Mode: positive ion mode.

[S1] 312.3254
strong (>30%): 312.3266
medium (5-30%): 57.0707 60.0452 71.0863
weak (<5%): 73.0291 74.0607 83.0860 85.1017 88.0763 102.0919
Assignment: [M+H]+ of C20H41NO; a weak lead is N-octadecylacetamide, CCCCCCCCCCCCCCCCCCNC(C)=O or something close to it. Eluted at 216 s.
Structure candidates for C20H41NO [M+H]+, most likely first: 0.67 N-octadecylacetamide, CCCCCCCCCCCCCCCCCCNC(C)=O; 0.33 none of these

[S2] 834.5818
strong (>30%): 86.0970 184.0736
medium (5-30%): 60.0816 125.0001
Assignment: A weak lead: PC 36:2;O3, C44H84NO11P, [M+H]+. Eluted at 226 s.

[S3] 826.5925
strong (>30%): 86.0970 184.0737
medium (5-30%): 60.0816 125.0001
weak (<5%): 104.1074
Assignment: Ion C46H85NO9P+, likely [M+H]+ of C46H84NO9P; structure open. Eluted at 230 s.

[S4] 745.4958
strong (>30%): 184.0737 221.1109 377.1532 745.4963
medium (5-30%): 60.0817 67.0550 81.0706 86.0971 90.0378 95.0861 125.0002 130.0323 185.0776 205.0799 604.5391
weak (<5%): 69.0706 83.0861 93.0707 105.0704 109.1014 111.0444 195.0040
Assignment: Fragments with one fitting formula: 95.0861 C7H11+, 86.0971 C5H12N+, 81.0706 C6H9+. Eluted at 231 s.

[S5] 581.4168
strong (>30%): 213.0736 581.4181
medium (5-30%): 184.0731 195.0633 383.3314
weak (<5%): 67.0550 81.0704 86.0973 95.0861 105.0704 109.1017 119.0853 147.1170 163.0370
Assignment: Candidate ion formulas, none certain: C35H58NaO5+, score 0.12. Fragments with one fitting formula: 95.0861 C7H11+, 81.0704 C6H9+, 67.0550 C5H7+. Eluted at 233 s.

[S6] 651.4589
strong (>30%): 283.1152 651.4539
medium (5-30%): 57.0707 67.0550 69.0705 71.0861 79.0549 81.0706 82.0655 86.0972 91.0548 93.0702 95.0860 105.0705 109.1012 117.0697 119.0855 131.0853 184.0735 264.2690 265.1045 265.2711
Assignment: Fragments with one fitting formula: 81.0706 C6H9+, 67.0550 C5H7+, 57.0707 C4H9+. Eluted at 234 s.

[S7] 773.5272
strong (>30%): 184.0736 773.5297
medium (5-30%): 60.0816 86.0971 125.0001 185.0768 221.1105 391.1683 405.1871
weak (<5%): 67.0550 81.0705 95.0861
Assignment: Fragments with one fitting formula: 86.0971 C5H12N+, 60.0816 C3H10N+. Eluted at 240 s.

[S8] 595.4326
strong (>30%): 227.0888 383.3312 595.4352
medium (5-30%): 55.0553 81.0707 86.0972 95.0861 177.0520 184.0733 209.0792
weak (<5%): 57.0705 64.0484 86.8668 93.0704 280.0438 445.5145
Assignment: Fragments with one fitting formula: 95.0861 C7H11+, 86.0972 C5H12N+, 81.0707 C6H9+. Eluted at 253 s.

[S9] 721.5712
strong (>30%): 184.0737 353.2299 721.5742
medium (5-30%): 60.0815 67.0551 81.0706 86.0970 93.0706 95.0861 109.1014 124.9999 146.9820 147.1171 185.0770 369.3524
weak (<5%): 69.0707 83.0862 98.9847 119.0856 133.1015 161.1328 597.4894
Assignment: Fragments with one fitting formula: 95.0861 C7H11+, 86.0970 C5H12N+, 81.0706 C6H9+. Eluted at 263 s.

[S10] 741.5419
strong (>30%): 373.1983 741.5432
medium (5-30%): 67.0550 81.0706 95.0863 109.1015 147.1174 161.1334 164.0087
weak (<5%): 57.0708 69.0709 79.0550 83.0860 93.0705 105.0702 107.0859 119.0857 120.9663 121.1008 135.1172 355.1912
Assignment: Tentative composition C42H78O8P+. Another ion of the same compound would help confirm this. Eluted at 264 s.

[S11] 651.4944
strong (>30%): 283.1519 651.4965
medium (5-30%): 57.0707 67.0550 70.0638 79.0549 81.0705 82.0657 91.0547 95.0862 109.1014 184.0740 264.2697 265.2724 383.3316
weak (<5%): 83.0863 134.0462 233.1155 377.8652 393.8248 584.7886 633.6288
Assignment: Candidate ion formulas, none certain: C37H67N2O7+, score 0.19. Fragments with one fitting formula: 95.0862 C7H11+, 81.0705 C6H9+, 67.0550 C5H7+. Eluted at 265 s.

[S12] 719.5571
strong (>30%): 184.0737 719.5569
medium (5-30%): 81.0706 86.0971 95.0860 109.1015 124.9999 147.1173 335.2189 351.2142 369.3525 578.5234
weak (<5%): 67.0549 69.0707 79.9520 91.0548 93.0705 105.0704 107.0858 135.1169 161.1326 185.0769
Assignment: Fragments with one fitting formula: 95.0860 C7H11+, 86.0971 C5H12N+, 81.0706 C6H9+. Eluted at 267 s.

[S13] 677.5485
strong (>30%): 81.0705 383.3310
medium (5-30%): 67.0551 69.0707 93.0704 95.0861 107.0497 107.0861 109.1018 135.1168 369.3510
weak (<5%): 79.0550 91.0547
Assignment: Candidate ion formulas, none certain: C45H73O4+, score 0.72. The first would be C45H72O4 as [M+H]+. Fragments with one fitting formula: 107.0861 C8H11+, 95.0861 C7H11+, 81.0705 C6H9+. Eluted at 268 s.

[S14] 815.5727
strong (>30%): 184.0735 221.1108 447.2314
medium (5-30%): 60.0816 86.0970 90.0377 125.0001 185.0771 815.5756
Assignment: Fragments with one fitting formula: 86.0970 C5H12N+, 60.0816 C3H10N+. Eluted at 270 s.

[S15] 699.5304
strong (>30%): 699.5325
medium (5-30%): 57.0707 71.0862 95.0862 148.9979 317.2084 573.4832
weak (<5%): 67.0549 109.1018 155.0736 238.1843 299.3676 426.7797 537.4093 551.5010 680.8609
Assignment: Fragments with one fitting formula: 95.0862 C7H11+, 71.0862 C5H11+, 57.0707 C4H9+. Eluted at 270 s.

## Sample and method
Sample origin: Mus musculus
MS platform: Q Exactive Plus
Run details: latitude and longitude as deposited: 35.19 N, 97.44 W; treatment: influenza A virus infection; material: plasma; health: influenza; method: C8 reverse phase, positive polarity, ddMS2, Q Exactive Plus; extract: methanol-water then dichloromethane-methanol
Title: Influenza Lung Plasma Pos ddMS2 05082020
